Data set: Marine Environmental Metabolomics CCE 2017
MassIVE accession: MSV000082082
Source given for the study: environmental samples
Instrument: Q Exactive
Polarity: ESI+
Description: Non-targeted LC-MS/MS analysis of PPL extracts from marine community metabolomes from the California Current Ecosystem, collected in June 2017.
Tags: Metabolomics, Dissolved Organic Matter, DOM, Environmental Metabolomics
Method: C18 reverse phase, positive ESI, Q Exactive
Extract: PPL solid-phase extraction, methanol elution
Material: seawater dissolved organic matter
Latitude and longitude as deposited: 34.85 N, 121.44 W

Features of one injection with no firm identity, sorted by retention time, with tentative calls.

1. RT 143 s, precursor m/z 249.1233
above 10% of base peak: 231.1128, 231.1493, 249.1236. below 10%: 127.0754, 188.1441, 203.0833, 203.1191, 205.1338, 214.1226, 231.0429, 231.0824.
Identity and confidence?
By mass alone: 127.0754 C7H11O2+.

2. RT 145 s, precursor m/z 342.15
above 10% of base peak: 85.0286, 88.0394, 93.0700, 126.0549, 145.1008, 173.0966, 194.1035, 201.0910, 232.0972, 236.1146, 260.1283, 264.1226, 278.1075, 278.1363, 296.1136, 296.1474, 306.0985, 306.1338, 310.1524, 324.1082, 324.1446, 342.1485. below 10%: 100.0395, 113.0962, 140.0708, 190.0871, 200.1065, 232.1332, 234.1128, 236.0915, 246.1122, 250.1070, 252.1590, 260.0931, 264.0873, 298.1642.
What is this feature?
By mass alone: 140.0708 C7H10NO2+, 126.0549 C6H8NO2+, 113.0962 C7H13O+, 100.0395 C4H6NO2+, 93.0700 C7H9+, 88.0394 C3H6NO2+, 85.0286 C4H5O2+.

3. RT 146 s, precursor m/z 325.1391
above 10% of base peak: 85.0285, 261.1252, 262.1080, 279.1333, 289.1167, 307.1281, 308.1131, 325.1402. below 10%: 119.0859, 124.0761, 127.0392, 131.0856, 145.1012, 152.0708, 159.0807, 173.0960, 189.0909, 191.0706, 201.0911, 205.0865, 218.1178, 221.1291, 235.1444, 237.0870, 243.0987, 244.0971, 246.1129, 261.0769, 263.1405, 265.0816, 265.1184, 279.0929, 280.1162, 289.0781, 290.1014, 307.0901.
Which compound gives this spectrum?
By mass alone: 152.0708 C8H10NO2+, 131.0856 C10H11+, 127.0392 C6H7O3+, 124.0761 C7H10NO+, 119.0859 C9H11+, 85.0285 C4H5O2+.

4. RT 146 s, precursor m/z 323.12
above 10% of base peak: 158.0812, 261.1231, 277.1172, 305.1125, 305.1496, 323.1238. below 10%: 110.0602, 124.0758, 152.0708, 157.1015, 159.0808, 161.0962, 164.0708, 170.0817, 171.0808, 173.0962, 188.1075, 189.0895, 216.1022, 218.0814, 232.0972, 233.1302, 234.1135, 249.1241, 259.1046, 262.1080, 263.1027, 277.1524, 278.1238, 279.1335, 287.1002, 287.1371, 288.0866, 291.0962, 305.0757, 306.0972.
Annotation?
By mass alone: 170.0817 C8H12NO3+, 158.0812 C7H12NO3+, 157.1015 C12H13+, 152.0708 C8H10NO2+, 124.0758 C7H10NO+, 110.0602 C6H8NO+.

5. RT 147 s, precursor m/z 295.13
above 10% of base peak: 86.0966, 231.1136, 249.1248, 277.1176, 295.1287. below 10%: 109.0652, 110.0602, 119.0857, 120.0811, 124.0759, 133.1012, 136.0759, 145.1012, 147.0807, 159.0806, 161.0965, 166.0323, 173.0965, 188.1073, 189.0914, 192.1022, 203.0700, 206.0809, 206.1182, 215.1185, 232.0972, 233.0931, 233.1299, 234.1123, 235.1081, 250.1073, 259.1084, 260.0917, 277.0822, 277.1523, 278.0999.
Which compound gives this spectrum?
By mass alone: 120.0811 C8H10N+, 86.0966 C5H12N+.

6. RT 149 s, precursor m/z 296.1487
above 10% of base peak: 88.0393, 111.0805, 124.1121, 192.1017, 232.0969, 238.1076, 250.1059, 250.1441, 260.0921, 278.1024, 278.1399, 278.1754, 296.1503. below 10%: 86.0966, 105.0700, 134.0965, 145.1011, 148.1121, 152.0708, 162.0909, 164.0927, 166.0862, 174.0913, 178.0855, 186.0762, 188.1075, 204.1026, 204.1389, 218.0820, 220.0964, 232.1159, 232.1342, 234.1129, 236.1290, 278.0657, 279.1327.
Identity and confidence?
By mass alone: 152.0708 C8H10NO2+, 148.1121 C10H14N+, 134.0965 C9H12N+, 124.1121 C8H14N+, 111.0805 C7H11O+, 105.0700 C8H9+, 88.0393 C3H6NO2+, 86.0966 C5H12N+.

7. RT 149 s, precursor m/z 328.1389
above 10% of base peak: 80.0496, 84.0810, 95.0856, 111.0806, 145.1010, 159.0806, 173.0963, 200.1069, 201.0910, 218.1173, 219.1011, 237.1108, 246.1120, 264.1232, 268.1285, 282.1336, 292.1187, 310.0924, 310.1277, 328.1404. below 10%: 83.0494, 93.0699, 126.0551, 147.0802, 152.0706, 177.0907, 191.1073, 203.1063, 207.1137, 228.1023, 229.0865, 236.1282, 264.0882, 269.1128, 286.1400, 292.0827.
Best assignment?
By mass alone: 152.0706 C8H10NO2+, 126.0551 C6H8NO2+, 111.0806 C7H11O+, 95.0856 C7H11+, 93.0699 C7H9+, 84.0810 C5H10N+, 83.0494 C5H7O+, 80.0496 C5H6N+.

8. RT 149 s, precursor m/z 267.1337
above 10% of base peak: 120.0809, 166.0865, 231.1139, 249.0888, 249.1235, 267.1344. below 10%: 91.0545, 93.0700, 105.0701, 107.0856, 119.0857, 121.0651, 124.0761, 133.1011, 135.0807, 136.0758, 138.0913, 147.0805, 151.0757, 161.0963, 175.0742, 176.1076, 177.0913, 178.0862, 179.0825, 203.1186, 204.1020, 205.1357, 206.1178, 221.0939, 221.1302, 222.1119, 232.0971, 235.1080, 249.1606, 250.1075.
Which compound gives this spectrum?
By mass alone: 151.0757 C9H11O2+, 138.0913 C8H12NO+, 136.0758 C8H10NO+, 135.0807 C9H11O+, 124.0761 C7H10NO+, 121.0651 C8H9O+, 120.0809 C8H10N+, 119.0857 C9H11+, 107.0856 C8H11+, 105.0701 C8H9+, 93.0700 C7H9+, 91.0545 C7H7+.

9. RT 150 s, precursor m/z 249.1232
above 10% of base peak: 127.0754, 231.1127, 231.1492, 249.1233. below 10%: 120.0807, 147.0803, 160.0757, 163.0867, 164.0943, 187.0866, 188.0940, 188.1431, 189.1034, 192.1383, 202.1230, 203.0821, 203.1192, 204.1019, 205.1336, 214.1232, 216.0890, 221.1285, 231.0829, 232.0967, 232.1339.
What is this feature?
By mass alone: 127.0754 C7H11O2+.

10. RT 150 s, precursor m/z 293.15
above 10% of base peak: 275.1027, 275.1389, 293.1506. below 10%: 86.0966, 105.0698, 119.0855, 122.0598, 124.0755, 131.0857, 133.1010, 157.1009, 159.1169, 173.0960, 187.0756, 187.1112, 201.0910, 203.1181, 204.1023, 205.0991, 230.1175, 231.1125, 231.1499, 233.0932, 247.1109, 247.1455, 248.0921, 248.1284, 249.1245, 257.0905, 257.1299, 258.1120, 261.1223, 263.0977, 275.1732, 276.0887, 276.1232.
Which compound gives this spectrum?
By mass alone: 159.1169 C12H15+, 131.0857 C10H11+, 122.0598 C7H8NO+.

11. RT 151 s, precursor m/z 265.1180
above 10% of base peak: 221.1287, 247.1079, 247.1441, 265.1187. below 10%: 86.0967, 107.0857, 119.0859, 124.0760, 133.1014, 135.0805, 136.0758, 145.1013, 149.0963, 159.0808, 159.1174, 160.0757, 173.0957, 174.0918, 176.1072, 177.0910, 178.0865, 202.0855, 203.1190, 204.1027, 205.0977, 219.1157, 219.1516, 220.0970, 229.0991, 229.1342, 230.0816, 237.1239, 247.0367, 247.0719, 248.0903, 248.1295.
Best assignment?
By mass alone: 149.0963 C10H13O+, 136.0758 C8H10NO+, 135.0805 C9H11O+, 124.0760 C7H10NO+, 119.0859 C9H11+, 107.0857 C8H11+, 86.0967 C5H12N+.

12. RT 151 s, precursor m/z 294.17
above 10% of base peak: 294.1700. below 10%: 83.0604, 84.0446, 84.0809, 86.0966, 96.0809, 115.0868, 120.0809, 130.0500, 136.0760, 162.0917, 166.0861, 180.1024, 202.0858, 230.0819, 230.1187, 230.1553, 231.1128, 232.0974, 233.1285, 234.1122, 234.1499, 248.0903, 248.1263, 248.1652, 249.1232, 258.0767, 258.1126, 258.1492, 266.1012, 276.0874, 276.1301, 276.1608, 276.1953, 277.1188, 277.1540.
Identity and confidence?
By mass alone: 136.0760 C8H10NO+, 130.0500 C5H8NO3+, 120.0809 C8H10N+, 115.0868 C5H11N2O+, 96.0809 C6H10N+, 86.0966 C5H12N+, 84.0809 C5H10N+, 84.0446 C4H6NO+, 83.0604 C4H7N2+.

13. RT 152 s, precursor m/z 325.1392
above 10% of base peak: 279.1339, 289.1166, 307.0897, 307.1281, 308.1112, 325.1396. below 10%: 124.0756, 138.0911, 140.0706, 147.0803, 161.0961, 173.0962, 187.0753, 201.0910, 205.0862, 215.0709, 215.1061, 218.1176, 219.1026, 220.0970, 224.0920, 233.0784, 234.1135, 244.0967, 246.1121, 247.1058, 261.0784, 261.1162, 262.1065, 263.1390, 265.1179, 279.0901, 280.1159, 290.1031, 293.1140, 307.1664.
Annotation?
By mass alone: 140.0706 C7H10NO2+, 138.0911 C8H12NO+, 124.0756 C7H10NO+.

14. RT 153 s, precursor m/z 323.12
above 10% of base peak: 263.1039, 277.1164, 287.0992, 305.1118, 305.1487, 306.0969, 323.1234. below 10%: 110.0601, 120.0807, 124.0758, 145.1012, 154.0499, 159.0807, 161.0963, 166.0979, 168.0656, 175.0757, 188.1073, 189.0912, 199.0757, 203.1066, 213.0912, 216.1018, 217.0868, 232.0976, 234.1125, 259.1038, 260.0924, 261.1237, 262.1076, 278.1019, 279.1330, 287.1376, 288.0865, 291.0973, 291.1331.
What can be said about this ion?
By mass alone: 168.0656 C8H10NO3+, 154.0499 C7H8NO3+, 124.0758 C7H10NO+, 120.0807 C8H10N+, 110.0601 C6H8NO+.

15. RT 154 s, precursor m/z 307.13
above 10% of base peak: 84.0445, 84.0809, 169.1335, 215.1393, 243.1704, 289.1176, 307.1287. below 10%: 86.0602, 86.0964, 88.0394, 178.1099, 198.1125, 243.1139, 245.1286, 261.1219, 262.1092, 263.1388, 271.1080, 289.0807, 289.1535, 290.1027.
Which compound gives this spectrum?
By mass alone: 169.1335 C9H17N2O+, 86.0602 C4H8NO+, 84.0809 C5H10N+, 84.0445 C4H6NO+.

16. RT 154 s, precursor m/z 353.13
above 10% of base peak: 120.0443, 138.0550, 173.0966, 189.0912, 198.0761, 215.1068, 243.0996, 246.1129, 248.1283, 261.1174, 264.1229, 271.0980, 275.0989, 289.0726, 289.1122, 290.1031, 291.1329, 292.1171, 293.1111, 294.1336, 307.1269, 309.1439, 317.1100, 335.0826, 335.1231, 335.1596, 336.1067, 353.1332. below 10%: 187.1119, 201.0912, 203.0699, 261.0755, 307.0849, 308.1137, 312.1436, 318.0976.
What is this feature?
Probably not a sample metabolite as such: calcium adduct ion, CaC11H27N3O5S+.
